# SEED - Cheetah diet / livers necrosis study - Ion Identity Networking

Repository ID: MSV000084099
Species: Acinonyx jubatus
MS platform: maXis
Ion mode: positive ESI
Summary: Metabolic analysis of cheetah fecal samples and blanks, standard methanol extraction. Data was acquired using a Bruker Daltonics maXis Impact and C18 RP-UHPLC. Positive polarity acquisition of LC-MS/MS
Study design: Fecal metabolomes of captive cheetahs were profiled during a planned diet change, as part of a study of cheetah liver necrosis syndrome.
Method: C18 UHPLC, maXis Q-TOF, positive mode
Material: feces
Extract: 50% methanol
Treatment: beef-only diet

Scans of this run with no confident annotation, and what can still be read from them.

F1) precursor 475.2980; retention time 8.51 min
184.886 5
251.047 92 C12H12O4P+
252.052 17
307.110 100 C16H20O4P+ (loss of C12H24)
308.112 21
309.111 4
363.171 63 C20H28O4P+ (loss of C8H16)
364.176 15
419.233 5 C24H36O4P+ (loss of C4H8)
473.353 6
What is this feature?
Ion C28H44O4P+, likely [M+H]+ of C28H43O4P; structure open. Class: Organic phosphoric acids and derivatives. Estimated probability 0.90.
Candidates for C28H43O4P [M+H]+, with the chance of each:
- bis(2,4-ditert-butylphenyl) hydrogen phosphate, CC(C)(C)c1ccc(OP(=O)(O)Oc2ccc(C(C)(C)C)cc2C(C)(C)C)c(C(C)(C)C)c1 (30%)
- bis(2,6-ditert-butylphenyl) hydrogen phosphate, CC(C)(C)c1cccc(C(C)(C)C)c1OP(=O)(O)Oc1c(C(C)(C)C)cccc1C(C)(C)C (7%)
- CC(C)(C)CC(C)(C)c1ccc(OP(=O)(O)Oc2ccc(C(C)(C)CC(C)(C)C)cc2)cc1 (4%)
- bis(3,5-ditert-butylphenyl) hydrogen phosphate, CC(C)(C)c1cc(OP(=O)(O)Oc2cc(C(C)(C)C)cc(C(C)(C)C)c2)cc(C(C)(C)C)c1 (3%)
- other (56%)

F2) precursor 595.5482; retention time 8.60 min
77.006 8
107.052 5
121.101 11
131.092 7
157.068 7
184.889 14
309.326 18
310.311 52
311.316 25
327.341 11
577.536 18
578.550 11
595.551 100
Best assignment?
Neutral losses: H2O to 577.536. Fragments with one fitting formula: 121.101 C9H13+.

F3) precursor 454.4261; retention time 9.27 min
85.101 5 C6H13+
121.101 9 C9H13+
138.128 69 C9H16N+
139.131 7
166.123 73 C10H16NO+
167.126 9
184.133 45 C10H18NO2+
185.136 6
268.301 20 C18H38N+ (loss of C10H18O3)
269.303 5
270.316 100 C18H40N+ (loss of C10H16O3)
271.319 23
408.420 25 C27H54NO+ (loss of CH2O2)
409.424 8
436.415 22 C28H54NO2+ (loss of H2O)
437.419 7
Annotation?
[M+H]+ of C28H55NO3; a weak lead is 10-(octadecylamino)-10-oxodecanoic acid, CCCCCCCCCCCCCCCCCCNC(=O)CCCCCCCCC(=O)O or something close to it. Class: Fatty Acyls. Estimated probability 0.69.
Candidates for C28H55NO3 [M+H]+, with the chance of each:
- 10-(octadecylamino)-10-oxodecanoic acid, CCCCCCCCCCCCCCCCCCNC(=O)CCCCCCCCC(=O)O (69%)
- other (31%)

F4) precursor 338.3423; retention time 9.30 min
69.070 24 C5H9+
81.069 24 C6H9+
83.085 67 C6H11+
86.060 17 C4H8NO+
86.097 17 C5H12N+
93.070 39 C7H9+
95.086 52 C7H11+
97.065 62 C6H9O+
97.101 100 C7H13+
98.104 15
100.076 44 C5H10NO+
107.086 40 C8H11+
109.101 39 C8H13+
111.081 50 C7H11O+
111.115 31
114.092 39 C6H12NO+
121.101 73 C9H13+
123.117 17 C9H15+
125.096 47 C8H13O+
128.107 33 C7H14NO+
135.117 94 C10H15+
139.112 30 C9H15O+ (loss of C13H29N)
142.123 28 C8H16NO+ (loss of C14H28)
149.132 45 C11H17+ (loss of C11H27NO)
153.129 18
156.139 26 C9H18NO+ (loss of C13H26)
163.148 30 C12H19+ (loss of C10H25NO)
167.145 13
170.154 13 C10H20NO+ (loss of C12H24)
177.164 14 C13H21+ (loss of C9H23NO)
184.170 12 C11H22NO+ (loss of C11H22)
191.180 12
296.331 17 C20H42N+ (loss of C2H2O)
303.306 41 C22H39+ (loss of H2O + NH3)
321.313 29
338.341 67 precursor
What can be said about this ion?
Ion C22H44NO+, likely [M+H]+ of C22H43NO; structure open. Class: Fatty Acyls. Estimated probability 0.96.

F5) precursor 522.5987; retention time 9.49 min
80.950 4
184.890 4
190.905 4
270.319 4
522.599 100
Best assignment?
Best ion formula, uncertain: C36H76N+. A better scan would help confirm this.

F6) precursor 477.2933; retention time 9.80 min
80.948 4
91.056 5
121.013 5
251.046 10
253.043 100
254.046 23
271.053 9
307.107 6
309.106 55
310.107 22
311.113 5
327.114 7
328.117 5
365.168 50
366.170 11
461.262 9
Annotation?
Tentative formulas, best first: C24H42N2NaO6+, score 0.22.

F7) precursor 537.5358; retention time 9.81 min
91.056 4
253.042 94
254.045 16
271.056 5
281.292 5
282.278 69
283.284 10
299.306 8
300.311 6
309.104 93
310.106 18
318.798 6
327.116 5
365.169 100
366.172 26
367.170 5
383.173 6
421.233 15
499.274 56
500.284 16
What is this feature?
Composition C34H69N2O2+; not identified further. Much of the strong signal is not assigned to this ion.

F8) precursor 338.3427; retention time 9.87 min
71.088 23
81.072 21
83.085 37 C6H11+
88.078 32
93.071 20
95.086 35 C7H11+
97.101 24 C7H13+
102.092 100 C5H12NO+
107.086 38 C8H11+
109.102 24 C8H13+
111.079 22
121.100 47
135.116 30 C10H15+
139.114 19
149.134 29
184.892 32
228.233 21 C14H30NO+ (loss of C8H14)
338.345 27 precursor
Which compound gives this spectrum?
Best ion formula, uncertain: C22H44NO+. Estimated probability 0.59.

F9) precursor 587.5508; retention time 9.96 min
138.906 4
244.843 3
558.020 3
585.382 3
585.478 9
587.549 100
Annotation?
Composition C36H72N2NaO2+; not identified further. This ion alone may not settle the call.

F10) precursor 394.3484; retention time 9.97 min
134.096 13 C9H12N+
184.888 5
322.252 7 C23H32N+ (loss of C5H12)
323.261 4 C23H33N+•
394.346 100 precursor
Identity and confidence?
[M+H]+ of C28H43N; best candidate, uncertain: DODPA, CC(C)(C)CC(C)(C)c1ccc(Nc2ccc(C(C)(C)CC(C)(C)C)cc2)cc1. Estimated probability 0.55.
Candidates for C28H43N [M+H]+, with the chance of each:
- DODPA, CC(C)(C)CC(C)(C)c1ccc(Nc2ccc(C(C)(C)CC(C)(C)C)cc2)cc1 (55%)
- CCCCCC(C)(C)c1ccc(Nc2ccc(C(C)(C)CCCCC)cc2)cc1 (7%)
- CCC(C)(C)C(C)(C)c1ccc(Nc2ccc(C(C)(C)C(C)(C)CC)cc2)cc1 (3%)
- other (35%)

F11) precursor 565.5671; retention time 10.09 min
281.295 15 C18H37N2+
282.280 100 C18H36NO+
283.283 19
299.306 22 C18H39N2O+
309.326 16 C20H41N2+
310.311 94 C20H40NO+
311.314 21
327.337 21 C20H43N2O+
328.341 5
565.566 8 precursor
Which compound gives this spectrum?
Likely N-[2-(hexadecanoylamino)ethyl]octadecanamide, CCCCCCCCCCCCCCCCCC(=O)NCCNC(=O)CCCCCCCCCCCCCCC or a close isomer (C36H72N2O2, [M+H]+). Class: Fatty Acyls. Estimated probability 0.73.
Candidates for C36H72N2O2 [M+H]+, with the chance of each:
- N-[2-(hexadecanoylamino)ethyl]octadecanamide, CCCCCCCCCCCCCCCCCC(=O)NCCNC(=O)CCCCCCCCCCCCCCC (73%)
- other (27%)

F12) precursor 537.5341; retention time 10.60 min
223.066 5
281.294 8
282.280 100 C18H36NO+
283.284 13
299.061 4
299.304 12
309.103 9
318.794 14
336.800 7
354.811 6
363.787 4
365.170 5
371.166 4
379.778 5
381.803 9
408.784 14
426.800 5
453.788 6
471.803 6
537.539 6 precursor
What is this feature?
[M+H]+ of C34H68N2O2; a weak lead is N-[2-(hexadecanoylamino)ethyl]hexadecanamide, CCCCCCCCCCCCCCCC(=O)NCCNC(=O)CCCCCCCCCCCCCCC or something close to it. Class: Fatty Acyls. Estimated probability 0.64.
Candidates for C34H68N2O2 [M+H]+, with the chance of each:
- N-[2-(hexadecanoylamino)ethyl]hexadecanamide, CCCCCCCCCCCCCCCC(=O)NCCNC(=O)CCCCCCCCCCCCCCC (64%)
- other (36%)

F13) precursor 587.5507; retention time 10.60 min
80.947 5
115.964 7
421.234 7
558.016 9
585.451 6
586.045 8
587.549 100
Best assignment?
Composition C36H72N2NaO2+; not identified further. This ion alone may not settle the call.

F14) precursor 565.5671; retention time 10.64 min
281.291 13
282.280 90 C18H36NO+
283.282 20
299.308 20
309.328 13
310.311 100 C20H40NO+
311.312 20
327.337 16 C20H43N2O+
328.341 7
565.561 6 precursor
Annotation?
Best ion formula, uncertain: C36H73N2O2+. This spectrum alone may not be enough to confirm it. Estimated probability 0.83.
Candidates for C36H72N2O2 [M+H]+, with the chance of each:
- N-[2-(hexadecanoylamino)ethyl]octadecanamide, CCCCCCCCCCCCCCCCCC(=O)NCCNC(=O)CCCCCCCCCCCCCCC (11%)
- CCCCCCCCCCCCCCCC(=O)NCCN(CC)C(=O)CCCCCCCCCCCCCCC (in silico) (5%)
- other (84%)

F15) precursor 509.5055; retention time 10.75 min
225.234 6
226.218 20 C14H28NO+
243.243 5 C14H31N2O+
253.266 13
254.249 100 C16H32NO+
255.250 17
271.273 15 C16H35N2O+
281.297 13
282.280 87 C18H36NO+
283.284 14
299.304 17
300.310 5
309.327 5 C20H41N2+
310.311 30 C20H40NO+ (loss of C12H25NO)
311.312 5
509.507 5 precursor
What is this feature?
[M+H]+ of C32H64N2O2; a weak lead is N-[2-(tetradecanoylamino)ethyl]hexadecanamide, CCCCCCCCCCCCCCCC(=O)NCCNC(=O)CCCCCCCCCCCCC or something close to it. Estimated probability 0.50.
Candidates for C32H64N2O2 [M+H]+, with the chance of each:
- N-[2-(tetradecanoylamino)ethyl]hexadecanamide, CCCCCCCCCCCCCCCC(=O)NCCNC(=O)CCCCCCCCCCCCC (50%)
- other (50%)
